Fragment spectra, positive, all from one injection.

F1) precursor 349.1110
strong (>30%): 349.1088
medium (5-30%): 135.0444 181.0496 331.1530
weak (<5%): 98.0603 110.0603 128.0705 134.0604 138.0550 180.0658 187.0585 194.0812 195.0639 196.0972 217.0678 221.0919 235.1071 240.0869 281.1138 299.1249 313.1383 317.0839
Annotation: Ion formula probably C12H22NaO10+. Another ion of the same compound would help confirm this. Eluted at 50 s.

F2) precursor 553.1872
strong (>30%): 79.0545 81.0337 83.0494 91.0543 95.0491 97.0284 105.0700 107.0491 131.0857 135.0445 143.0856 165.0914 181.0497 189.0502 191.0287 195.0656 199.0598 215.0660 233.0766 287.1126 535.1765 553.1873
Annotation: Mass differences fit H2O to 535.1765. Ranked ion formulas (unconfirmed): C21H33N2O15+, score 0.74. If C21H33N2O15+: main product ions: 535.1765 C21H31N2O14+, 287.1126 C13H19O7+, 233.0766 C8H13N2O6+, 215.0660 C8H11N2O5+, 199.0598 C9H11O5+, 195.0656 C10H11O4+, 189.0502 C6H9N2O5+, 181.0497 C9H9O4+, 165.0914 C10H13O2+, 143.0856 C11H11+, 135.0445 C8H7O2+, 131.0857 C10H11+, 107.0491 C7H7O+, 105.0700 C8H9+, 97.0284 C5H5O2+, 95.0491 C6H7O+, 91.0543 C7H7+, 83.0494 C5H7O+, 81.0337 C5H5O+, 79.0545 C6H7+. Eluted at 127 s.

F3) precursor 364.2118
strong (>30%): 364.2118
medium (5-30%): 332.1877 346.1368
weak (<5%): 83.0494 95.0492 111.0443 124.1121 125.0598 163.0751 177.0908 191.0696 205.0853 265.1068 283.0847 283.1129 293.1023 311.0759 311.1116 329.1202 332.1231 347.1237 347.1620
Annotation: Ion formula probably C20H30NO5+. Eluted at 168 s.

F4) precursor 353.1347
strong (>30%): 307.1278 321.1087 [C15H17N2O6+ (CH4O lost)] 321.1453 335.1234 [C16H19N2O6+ (H2O lost)] 335.1602 336.1493 353.1335 [C16H21N2O7+ precursor]
medium (5-30%): 83.0492 [C5H7O+] 99.0440 [C5H7O2+] 124.0757 [C7H10NO+] 246.1125 [C14H16NO3+] 275.1018 289.1154 [C12H19NO7+•] 290.1029 [C15H16NO5+ (CH5NO2 lost)] 293.1133 [C14H17N2O5+ (C2H4O2 lost)] 293.1501 303.0984 [C15H15N2O5+ (CH6O2 lost)] 303.1343 317.1107 318.1006 318.1363 336.1093
Annotation: Ion formula probably C16H21N2O7+. Estimated probability 0.54. Eluted at 181 s.

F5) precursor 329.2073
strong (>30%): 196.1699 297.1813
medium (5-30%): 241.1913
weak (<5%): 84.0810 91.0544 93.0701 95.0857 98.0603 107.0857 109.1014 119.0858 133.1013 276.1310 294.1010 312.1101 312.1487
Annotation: Mass differences fit CH4O to 297.1813. Ranked ion formulas (unconfirmed): C16H29N2O5+, score 0.52. If right, neutral C16H28N2O5, [M+H]+. If C16H29N2O5+: assigned ions: 297.1813 C15H25N2O4+, 241.1913 C13H25N2O2+, 196.1699 C12H22NO+, 119.0858 C9H11+, 107.0857 C8H11+, 93.0701 C7H9+. Eluted at 200 s.

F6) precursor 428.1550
strong (>30%): 287.1279 [C17H19O4+] 301.1437 [C18H21O4+] 315.1230 [C18H19O5+] 329.1388 333.1337 [C18H21O6+ (CH5NO4 lost)] 347.1119 [C18H19O7+ (CH7NO3 lost)] 347.1494 357.1335 361.1292 365.1229 [C18H21O8+ (CH5NO2 lost)] 375.1444 393.1166 393.1552 411.1735
medium (5-30%): 273.1125 [C16H17O4+] 283.1329 [C18H19O3+] 301.1073 [C17H17O5+] 319.1177 [C17H19O6+] 365.1606 375.1058 379.1407 411.1252
Annotation: Likely formula C19H22O10 ([M+NH4]+, ion C19H26NO10+). Estimated probability 0.89. Eluted at 274 s.

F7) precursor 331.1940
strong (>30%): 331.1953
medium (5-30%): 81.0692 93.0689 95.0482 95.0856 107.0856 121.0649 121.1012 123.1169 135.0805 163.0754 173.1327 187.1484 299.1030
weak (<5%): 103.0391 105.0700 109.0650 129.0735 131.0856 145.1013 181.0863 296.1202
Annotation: By mass alone: 173.1327 C13H17+, 145.1013 C11H13+, 131.0856 C10H11+, 123.1169 C9H15+, 121.1012 C9H13+, 121.0649 C8H9O+, 109.0650 C7H9O+, 107.0856 C8H11+, 105.0700 C8H9+, 103.0391 C4H7O3+, 95.0856 C7H11+. Eluted at 277 s.

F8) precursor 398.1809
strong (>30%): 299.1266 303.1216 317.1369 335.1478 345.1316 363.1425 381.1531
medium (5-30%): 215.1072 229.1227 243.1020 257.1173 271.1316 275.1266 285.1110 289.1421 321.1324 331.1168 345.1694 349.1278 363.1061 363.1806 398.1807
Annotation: Likely formula C19H24O8 ([M+NH4]+, ion C19H28NO8+). Eluted at 296 s.

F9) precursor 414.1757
strong (>30%): 101.0598 [C5H9O2+] 115.0754 [C6H11O2+] 117.0547 [C5H9O3+] 319.1181 [C17H19O6+ (C2H9NO3 lost)] 333.1336 [C18H21O6+ (CH7NO3 lost)] 351.1444 [C18H23O7+ (CH5NO2 lost)] 361.1279 [C19H21O7+ (2 H2O + NH3 lost)] 361.1658 379.1389 [C19H23O8+ (H2O + NH3 lost)] 379.1773 397.1497 [C19H25O9+ (NH3 lost)]
medium (5-30%): 89.0598 [C4H9O2+] 99.0441 [C5H7O2+] 127.0754 [C7H11O2+] 273.1126 [C16H17O4+] 287.1282 [C17H19O4+] 301.1074 [C17H17O5+] 301.1440 [C18H21O4+] 315.1598 333.1704 347.1131 [C18H19O7+ (CH9NO2 lost)] 365.1239 [C18H21O8+ (CH7NO lost)]
Annotation: Likely formula C19H24O9 ([M+NH4]+, ion C19H28NO9+). Estimated probability 0.88. Eluted at 318 s.

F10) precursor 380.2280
strong (>30%): 233.1175 [C14H17O3+] 277.1437 [C16H21O4+] 313.1653 [C16H25O6+ (CH9NO2 lost)]
medium (5-30%): 109.1013 [C8H13+] 139.0391 [C7H7O3+] 141.0548 [C7H9O3+] 153.0548 [C8H9O3+] 189.1275 [C13H17O+] 199.1121 [C14H15O+] 217.1226 [C14H17O2+] 245.1172 249.1490 [C15H21O3+] 263.1273 [C15H19O4+] 295.1545 [C16H23O5+ (CH11NO3 lost)] 299.1280 299.1646 317.1389 327.1600 345.1331 345.1704 363.1440 363.1820
Annotation: Ion formula probably C17H34NO8+. Estimated probability 0.57. Eluted at 355 s.

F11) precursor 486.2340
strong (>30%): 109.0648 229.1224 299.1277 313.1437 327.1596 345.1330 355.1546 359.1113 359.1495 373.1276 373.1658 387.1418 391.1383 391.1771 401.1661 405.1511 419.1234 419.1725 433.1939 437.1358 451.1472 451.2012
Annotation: Likely calcium adduct ion: CaC18H39N4O7Na+. Estimated probability 0.67. Eluted at 358 s.

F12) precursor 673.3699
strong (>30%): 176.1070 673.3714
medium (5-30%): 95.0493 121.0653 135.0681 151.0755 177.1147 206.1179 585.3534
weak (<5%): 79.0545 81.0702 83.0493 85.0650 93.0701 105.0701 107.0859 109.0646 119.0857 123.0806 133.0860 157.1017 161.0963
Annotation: By mass alone: 157.1017 C12H13+, 151.0755 C9H11O2+, 133.0860 C6H13O3+, 123.0806 C8H11O+, 121.0653 C8H9O+, 119.0857 C9H11+, 109.0646 C7H9O+, 105.0701 C8H9+, 95.0493 C6H7O+, 93.0701 C7H9+, 85.0650 C5H9O+, 83.0493 C5H7O+, 81.0702 C6H9+, 79.0545 C6H7+. Ranked ion formulas (unconfirmed): C36H53N2O10+, score 0.29. Eluted at 387 s.

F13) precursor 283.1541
strong (>30%): 107.0857 [C8H11+] 113.0598 [C6H9O2+] 119.0856 [C9H11+] 135.0805 [C9H11O+] 163.0756 [C10H11O2+] 163.1119 [C11H15O+] 177.0913 [C11H13O2+] 181.0862 [C10H13O3+] 191.0699 191.0892 191.1066 [C12H15O2+ (C3H8O3 lost)] 205.0863 [C12H13O3+ (C3H10O2 lost)] 205.1225 [C13H17O2+ (C2H6O3 lost)] 209.0812 [C11H13O4+ (C4H10O lost)] 219.1381 [C14H19O2+ (CH2O2 + H2O lost)] 223.0961 [C12H15O4+ (C3H8O lost)] 223.1328 [C13H19O3+ (C2H4O2 lost)] 225.1120 [C12H17O4+ (C3H6O lost)] 233.1174 [C14H17O3+ (CH6O2 lost)] 251.0903 251.1291 [C14H19O4+ (CH4O lost)] 265.1436 [C15H21O4+ (H2O lost)]
Annotation: Likely formula C15H22O5 ([M+H]+, ion C15H23O5+). Estimated probability 0.77. Eluted at 390 s.

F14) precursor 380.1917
strong (>30%): 239.0914 267.0864 [C13H15O6+] 299.1126 [C14H19O7+ (C2H11NO2 lost)]
medium (5-30%): 93.0336 [C6H5O+] 109.0649 [C7H9O+] 115.0392 [C5H7O3+] 125.0598 [C7H9O2+] 179.0705 [C10H11O3+] 189.0547 [C11H9O3+] 221.0809 253.1049 257.1533 271.1693 285.1486 299.1653 303.1591 313.1433 317.1747 327.1588 331.1401 [C15H23O8+ (CH7NO lost)] 345.1695 363.1808
Annotation: Ion formula probably C16H30NO9+. Another ion of the same compound would help confirm this. Estimated probability 0.59. Eluted at 474 s.

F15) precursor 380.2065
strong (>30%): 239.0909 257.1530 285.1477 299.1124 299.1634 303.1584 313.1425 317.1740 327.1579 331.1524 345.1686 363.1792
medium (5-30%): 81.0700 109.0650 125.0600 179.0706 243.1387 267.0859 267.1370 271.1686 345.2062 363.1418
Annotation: Likely formula C20H26O6 ([M+NH4]+, ion C20H30NO6+). Eluted at 478 s.

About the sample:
Source given for the study: Ocean Environmental Samples
Mass spectrometer: Q Exactive
This injection: method: Q Exactive
Dataset: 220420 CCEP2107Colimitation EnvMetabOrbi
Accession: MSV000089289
